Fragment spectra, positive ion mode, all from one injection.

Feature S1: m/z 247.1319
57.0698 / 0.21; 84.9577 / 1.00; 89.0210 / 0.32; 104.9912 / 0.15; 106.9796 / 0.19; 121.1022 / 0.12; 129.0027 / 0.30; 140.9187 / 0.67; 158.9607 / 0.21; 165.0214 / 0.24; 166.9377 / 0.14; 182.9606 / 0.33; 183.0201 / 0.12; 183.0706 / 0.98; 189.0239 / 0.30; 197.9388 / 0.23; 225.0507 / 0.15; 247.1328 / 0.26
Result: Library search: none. No confident formula. tR 13.5 min.

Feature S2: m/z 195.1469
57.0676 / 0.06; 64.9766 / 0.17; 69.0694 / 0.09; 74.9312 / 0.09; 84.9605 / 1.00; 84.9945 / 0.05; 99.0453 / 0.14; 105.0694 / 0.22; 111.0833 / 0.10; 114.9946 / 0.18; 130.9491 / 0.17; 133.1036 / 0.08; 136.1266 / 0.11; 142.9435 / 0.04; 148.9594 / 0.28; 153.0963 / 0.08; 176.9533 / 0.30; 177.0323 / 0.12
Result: Ion formula probably C9H20N2NaO+. Another ion of the same compound would help confirm this. Much of the strong signal is not assigned to this ion. tR 13.5 min.

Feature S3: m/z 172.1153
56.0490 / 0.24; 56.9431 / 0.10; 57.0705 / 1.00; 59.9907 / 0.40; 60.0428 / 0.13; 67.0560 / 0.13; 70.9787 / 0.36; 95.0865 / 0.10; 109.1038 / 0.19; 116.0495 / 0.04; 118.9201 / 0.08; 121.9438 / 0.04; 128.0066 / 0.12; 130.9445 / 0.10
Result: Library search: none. No confident formula. tR 14.2 min.

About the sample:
Organism or sample type: Mus musculus
Instrument: 6545 Q-TOF LC/MS
Study design: Bronchoalveolar lavage fluid from mice with or without induced acute respiratory distress syndrome (ARDS) was profiled by untargeted metabolomics. ARDS mice were treated with engineered extracellular vesicles carrying IL10 or IL4, compared with LPS-only and sham groups and healthy controls.
Extract: chloroform-methanol-water (1:3:1)
Health: ARDS model
Material: bronchoalveolar lavage fluid
Latitude and longitude as deposited: 40.00 N, 83.02 W
Treatment: LPS-induced ARDS, no EV
Title: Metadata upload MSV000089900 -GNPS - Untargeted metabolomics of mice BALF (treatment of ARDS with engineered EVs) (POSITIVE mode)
Tags: BALF, Mouse, ARDS, Extracellular vesicles
